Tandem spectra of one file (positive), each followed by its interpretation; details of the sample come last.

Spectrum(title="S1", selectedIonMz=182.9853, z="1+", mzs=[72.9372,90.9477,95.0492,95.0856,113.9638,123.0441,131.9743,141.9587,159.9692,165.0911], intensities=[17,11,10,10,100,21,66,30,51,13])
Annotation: Probably not a sample metabolite as such: iron adduct ion, FeC5H7N2O2+. This scan alone may not settle the call. RT = 0.1 min

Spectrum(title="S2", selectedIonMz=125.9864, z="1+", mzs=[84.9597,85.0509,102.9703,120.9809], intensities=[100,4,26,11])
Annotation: Probably not a sample metabolite as such: calcium adduct ion, CaC3H4NO2+. RT = 0.2 min

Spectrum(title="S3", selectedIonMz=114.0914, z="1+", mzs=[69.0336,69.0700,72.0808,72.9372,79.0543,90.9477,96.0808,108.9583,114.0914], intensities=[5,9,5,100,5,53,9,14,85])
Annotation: Best ion formula, uncertain: C6H12NO+. Some main peaks are unassigned, so the spectrum may be mixed. RT = 0.2 min

Spectrum(title="S4", selectedIonMz=179.0704, z="1+", mzs=[95.0492,95.0604,105.0699,119.0492,133.0649,137.0601,137.0822,147.0441,161.0598,179.0707], intensities=[18,15,26,19,34,14,100,16,42,98], assignment=["C6H7O+","","C8H9+","C8H7O+","C9H9O+","C8H9O2+","","C9H7O2+","C10H9O2+","precursor"])
Annotation: Likely formula C10H10O3 ([M+H]+, ion C10H11O3+). RT = 0.1 min

Spectrum(title="S5", selectedIonMz=171.1493, z="1+", mzs=[55.0546,57.0702,69.0700,72.0444,81.0700,83.0855,89.0709,97.1012,107.0856,171.1493], intensities=[14,10,17,32,9,20,61,13,7,100], assignment=["C4H7+","C4H9+","C5H9+","C3H6NO+","C6H9+","C6H11+","C3H9N2O+","C7H13+","C8H11+","precursor"])
Annotation: Likely formula C9H18N2O ([M+H]+, ion C9H19N2O+). This scan alone may not settle the call. RT = 0.1 min.
Ranked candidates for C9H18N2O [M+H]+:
3-Cyclohexyl-1,1-dimethylurea, CN(C)C(=O)NC1CCCCC1 0.36
something else 0.64

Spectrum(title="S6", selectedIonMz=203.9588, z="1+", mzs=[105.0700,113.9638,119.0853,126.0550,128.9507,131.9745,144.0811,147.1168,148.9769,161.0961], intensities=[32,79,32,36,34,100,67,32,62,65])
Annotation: Probably not a sample metabolite as such: iron adduct ion, FeC4H6NO5+. RT = 0.2 min

Spectrum(title="S7", selectedIonMz=186.1127, z="1+", mzs=[57.0702,69.0700,72.9372,81.0700,85.0284,88.0216,102.0551,102.0915,113.9638,131.9744], intensities=[61,46,41,48,47,39,43,41,100,87], assignment=["C4H9+","C5H9+","","C6H9+","C4H5O2+","","C4H8NO2+","C5H12NO+","",""])
Annotation: Best ion formula, uncertain: C9H16NO3+. This scan alone may not settle the call. RT = 0.1 min

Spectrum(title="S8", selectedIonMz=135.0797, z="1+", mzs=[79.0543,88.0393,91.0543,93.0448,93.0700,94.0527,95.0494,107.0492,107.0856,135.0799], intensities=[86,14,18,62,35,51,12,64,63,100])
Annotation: Neutral losses: CO to 107.0856, C2H4 to 107.0492, C2H2O to 93.0700. By mass alone: 107.0856 C8H11+, 107.0492 C7H7O+, 95.0494 C6H7O+, 93.0700 C7H9+, 93.0448 C5H5N2+, 91.0543 C7H7+, 79.0543 C6H7+. RT = 0.1 min

Spectrum(title="S9", selectedIonMz=123.0792, z="1+", mzs=[67.0544,79.0543,81.0699,82.0526,95.0492,95.0855,105.0335,123.0803], intensities=[23,23,47,100,31,9,4,11], assignment=["C5H7+","C6H7+","C6H9+","","C6H7O+","C7H11+","","precursor"])
Annotation: Composition C8H11O+; not identified further. RT = 0.1 min

Spectrum(title="S10", selectedIonMz=201.1125, z="1+", mzs=[57.0702,79.0543,81.0700,93.0698,95.0856,114.0550,137.0961,158.0815,165.0911,183.1023], intensities=[54,36,41,38,39,65,37,59,100,54], assignment=["C4H9+","C6H7+","C6H9+","C7H9+","C7H11+","","C9H13O+","","C10H13O2+","C10H15O3+"])
Annotation: Likely formula C10H16O4 ([M+H]+, ion C10H17O4+). RT = 0.2 min

Spectrum(title="S11", selectedIonMz=287.1494, z="1+", mzs=[57.0702,69.0336,113.0597,129.0101,139.0058,174.9616], intensities=[5,6,100,4,7,14], assignment=["C4H9+","C4H5O+","C6H9O2+","","",""])
Annotation: Tentatively C=C(C)C(=O)OCCOCCOCCOC(=O)C(=C)C (C14H22O6, [M+H]+). RT = 0.1 min.
Ranked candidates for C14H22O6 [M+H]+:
C=C(C)C(=O)OCCOCCOCCOC(=O)C(=C)C 0.53
something else 0.47

Spectrum(title="S12", selectedIonMz=139.1119, z="1+", mzs=[83.0492,93.0699,95.0856,97.0648,111.0441,111.9684,116.9722,121.0285,129.9789,139.1119], intensities=[78,55,30,53,87,45,46,48,33,100], assignment=["C5H7O+","C7H9+","C7H11+","C6H9O+","","","","","","precursor"])
Annotation: Composition C9H15O+; not identified further. RT = 0.1 min.
Ranked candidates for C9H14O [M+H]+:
2,4-Nonadienal, CCCCC=CC=CC=O 0.25
something else 0.75

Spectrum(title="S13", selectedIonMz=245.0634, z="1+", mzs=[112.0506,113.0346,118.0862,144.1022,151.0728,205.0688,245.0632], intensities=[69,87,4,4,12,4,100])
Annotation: By mass alone: 113.0346 C4H5N2O2+, 112.0506 C4H6N3O+. RT = 0.3 min

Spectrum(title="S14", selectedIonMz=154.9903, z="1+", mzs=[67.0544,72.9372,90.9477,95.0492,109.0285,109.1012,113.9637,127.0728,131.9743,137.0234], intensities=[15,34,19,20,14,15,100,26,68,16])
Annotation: Probably not a sample metabolite as such: iron adduct ion, FeC4H7N2O+. RT = 0.3 min

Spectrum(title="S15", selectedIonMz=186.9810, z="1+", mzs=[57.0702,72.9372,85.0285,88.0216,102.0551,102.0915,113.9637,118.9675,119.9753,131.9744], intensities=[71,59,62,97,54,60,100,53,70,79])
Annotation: Reads as inorganic or metal-containing ion. RT = 0.2 min

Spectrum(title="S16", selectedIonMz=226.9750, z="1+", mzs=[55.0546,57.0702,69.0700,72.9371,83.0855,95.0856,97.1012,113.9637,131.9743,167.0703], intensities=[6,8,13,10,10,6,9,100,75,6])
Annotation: Probably not a sample metabolite as such: iron adduct ion, FeC6H7N2O4+. RT = 0.1 min

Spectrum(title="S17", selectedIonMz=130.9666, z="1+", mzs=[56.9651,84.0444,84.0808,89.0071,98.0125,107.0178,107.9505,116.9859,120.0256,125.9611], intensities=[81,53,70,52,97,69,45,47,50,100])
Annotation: Probably not a sample metabolite as such: iron adduct ion, FeC2H5NO2+. This scan alone may not settle the call. RT = 0.2 min

Spectrum(title="S18", selectedIonMz=599.3908, z="1+", mzs=[84.0808,102.0914,123.1169,159.0653,184.1697,202.1075,216.1231,298.2013,385.2691,599.3901], intensities=[25,43,21,9,45,11,62,29,11,100], assignment=["C5H10N+","C5H12NO+","C9H15+","C7H11O4+","C11H22NO+","C9H16NO4+","C10H18NO4+","C16H28NO4+","C20H37N2O5+","precursor"])
Annotation: Best ion formula, uncertain: C31H55N2O9+. RT = 0.3 min

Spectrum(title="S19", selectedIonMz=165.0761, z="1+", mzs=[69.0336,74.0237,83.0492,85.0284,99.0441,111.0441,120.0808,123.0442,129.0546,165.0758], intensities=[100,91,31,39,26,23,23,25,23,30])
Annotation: Neutral losses: 2 H2O to 129.0546, 3 H2O to 111.0441. By mass alone: 99.0441 C5H7O2+. RT = 0.3 min

Spectrum(title="S20", selectedIonMz=235.1694, z="1+", mzs=[57.0702,81.0700,95.0856,175.0750,179.1067,189.0912,191.0702,193.0492,217.0851,235.1693], intensities=[16,7,9,8,20,8,10,8,19,100], assignment=["C4H9+","C6H9+","C7H11+","","C11H15O2+","","","","","precursor"])
Annotation: Likely formula C15H22O2 ([M+H]+, ion C15H23O2+). RT = 0.1 min.
Ranked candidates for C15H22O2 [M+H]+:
3,5-Ditert-butyl-4-hydroxybenzaldehyde, CC(C)(C)c1cc(C=O)cc(C(C)(C)C)c1O 0.36
3,5-Di-tert-butylsalicylaldehyde, CC(C)(C)c1cc(C=O)c(O)c(C(C)(C)C)c1 0.19
3,5-Di-tert-butylbenzoic acid, CC(C)(C)c1cc(C(=O)O)cc(C(C)(C)C)c1 0.04
something else 0.41

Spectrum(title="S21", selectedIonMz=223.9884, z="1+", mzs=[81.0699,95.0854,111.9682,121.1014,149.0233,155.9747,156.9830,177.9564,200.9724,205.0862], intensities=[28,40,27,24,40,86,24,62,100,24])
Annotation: Probably not a sample metabolite as such: iron adduct ion, FeC7H8N2O3+. This scan alone may not settle the call. RT = 0.2 min

Spectrum(title="S22", selectedIonMz=371.3154, z="1+", mzs=[57.0702,71.0857,73.0285,91.0574,101.0598,111.0441,129.0547,147.0653,285.0095,355.0709], intensities=[17,24,13,52,43,44,70,100,26,14], assignment=["C4H9+","C5H11+","C3H5O2+","","C5H9O2+","C6H7O2+","C6H9O3+","C6H11O4+","",""])
Annotation: Tentatively Di(2-ethylhexyl) adipate, CCCCC(CC)COC(=O)CCCCC(=O)OCC(CC)CCCC (C22H42O4, [M+H]+). RT = 0.2 min.
Ranked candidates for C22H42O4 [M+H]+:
Di(2-ethylhexyl) adipate, CCCCC(CC)COC(=O)CCCCC(=O)OCC(CC)CCCC 0.62
Dioctyl adipate, CCCCCCCCOC(=O)CCCCC(=O)OCCCCCCCC 0.07
something else 0.31

Spectrum(title="S23", selectedIonMz=316.2118, z="1+", mzs=[85.0648,102.0914,115.0390,116.1070,123.1168,159.0652,176.0918,216.1231,217.1264,316.2115], intensities=[4,31,4,6,13,13,17,62,4,100], assignment=["C5H9O+","C5H12NO+","C5H7O3+","C6H14NO+","C9H15+","C7H11O4+","C7H14NO4+","C10H18NO4+","","precursor"])
Annotation: Tentatively COC(=O)CCC(=O)OCCN1C(C)(C)CC(O)CC1(C)C (C16H29NO5, [M+H]+). RT = 0.3 min.
Ranked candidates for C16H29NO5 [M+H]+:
COC(=O)CCC(=O)OCCN1C(C)(C)CC(O)CC1(C)C 0.64
C=C(CC(=O)OC)OOCCN1C(C)(C)CC(O)CC1(C)C 0.06
COC(=O)CCC(=O)OCCN1C(C)(C)CCC(O)C1(C)C 0.03
something else 0.27

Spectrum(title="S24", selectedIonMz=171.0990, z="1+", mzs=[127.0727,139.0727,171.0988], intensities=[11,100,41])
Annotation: [M+H]+ of C5H10N6O, probably 2-N-(methoxymethyl)-1,3,5-triazine-2,4,6-triamine, COCNc1nc(N)nc(N)n1. Class: Triazines. RT = 0.3 min.
Ranked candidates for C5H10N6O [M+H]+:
2-N-(methoxymethyl)-1,3,5-triazine-2,4,6-triamine, COCNc1nc(N)nc(N)n1 0.73
something else 0.27

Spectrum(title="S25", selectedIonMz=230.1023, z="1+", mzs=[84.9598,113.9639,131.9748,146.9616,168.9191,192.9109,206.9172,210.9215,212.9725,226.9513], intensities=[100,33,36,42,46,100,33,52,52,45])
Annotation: Composition C10H16NO5+; not identified further. This scan alone may not settle the call. Some main peaks are unassigned, so the spectrum may be mixed. RT = 0.2 min

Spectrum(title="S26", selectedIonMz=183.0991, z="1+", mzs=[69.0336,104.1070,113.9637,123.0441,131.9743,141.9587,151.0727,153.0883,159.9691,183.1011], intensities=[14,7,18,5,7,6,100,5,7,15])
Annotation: Best ion formula, uncertain: C6H11N6O+. Possibly formed in the source. RT = 0.3 min

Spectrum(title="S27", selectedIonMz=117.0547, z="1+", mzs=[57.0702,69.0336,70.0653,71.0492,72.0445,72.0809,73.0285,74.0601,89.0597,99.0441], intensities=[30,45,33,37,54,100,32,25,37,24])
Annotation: Neutral losses: H2O to 99.0441, CO to 89.0597, CH2O2 to 71.0492. By mass alone: 99.0441 C5H7O2+, 89.0597 C4H9O2+, 73.0285 C3H5O2+, 72.0445 C3H6NO+, 71.0492 C4H7O+, 69.0336 C4H5O+, 57.0702 C4H9+. RT = 0.1 min

Spectrum(title="S28", selectedIonMz=155.1067, z="1+", mzs=[67.0544,71.0128,81.0335,81.0699,95.0855,109.0285,109.1012,113.9637,127.0390,131.9743], intensities=[76,28,100,31,39,73,57,44,22,32], assignment=["C5H7+","C3H3O2+","C5H5O+","C6H9+","C7H11+","","C8H13+","","",""])
Annotation: Likely formula C9H14O2 ([M+H]+, ion C9H15O2+). RT = 0.1 min

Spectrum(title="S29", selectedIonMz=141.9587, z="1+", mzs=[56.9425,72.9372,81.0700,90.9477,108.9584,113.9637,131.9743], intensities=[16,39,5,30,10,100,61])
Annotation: Reads as inorganic or metal-containing ion. RT = 0.1 min

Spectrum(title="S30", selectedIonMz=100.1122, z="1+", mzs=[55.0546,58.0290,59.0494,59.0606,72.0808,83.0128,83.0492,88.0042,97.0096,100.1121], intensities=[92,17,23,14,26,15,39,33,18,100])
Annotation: Likely formula C6H13N ([M+H]+, ion C6H14N+). RT = 0.2 min

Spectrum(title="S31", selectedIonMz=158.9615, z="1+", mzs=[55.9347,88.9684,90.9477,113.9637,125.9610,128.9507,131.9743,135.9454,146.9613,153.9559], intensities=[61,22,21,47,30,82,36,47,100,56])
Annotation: Reads as inorganic or metal-containing ion. RT = 0.2 min

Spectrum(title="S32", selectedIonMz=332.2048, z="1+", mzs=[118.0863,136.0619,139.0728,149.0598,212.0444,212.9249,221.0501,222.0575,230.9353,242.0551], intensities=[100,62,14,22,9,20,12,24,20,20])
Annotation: Best ion formula, uncertain: C14H31NNaO6+. Another ion of the same compound would help confirm this. RT = 0.3 min

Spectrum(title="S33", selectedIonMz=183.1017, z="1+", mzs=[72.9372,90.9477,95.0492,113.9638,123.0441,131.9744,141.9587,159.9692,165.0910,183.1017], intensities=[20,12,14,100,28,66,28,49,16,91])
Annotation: Likely formula C10H14O3 ([M+H]+, ion C10H15O3+). Some main peaks are unassigned, so the spectrum may be mixed. RT = 0.1 min

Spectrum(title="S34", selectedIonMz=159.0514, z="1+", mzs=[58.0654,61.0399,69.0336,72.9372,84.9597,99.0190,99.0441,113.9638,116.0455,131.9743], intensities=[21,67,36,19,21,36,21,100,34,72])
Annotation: Likely formula C4H6N4O3 ([M+H]+, ion C4H7N4O3+). RT = 0.3 min

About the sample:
Source: Alternaria
Mass spectrometer: Q Exactive
Time: 3 weeks
Method: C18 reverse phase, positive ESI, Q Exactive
Material: fungal culture extract
Extract: ethyl acetate
Title: Chemical and Genetic Fungal Diversity
Tags: LCMS, ALTERNARIA
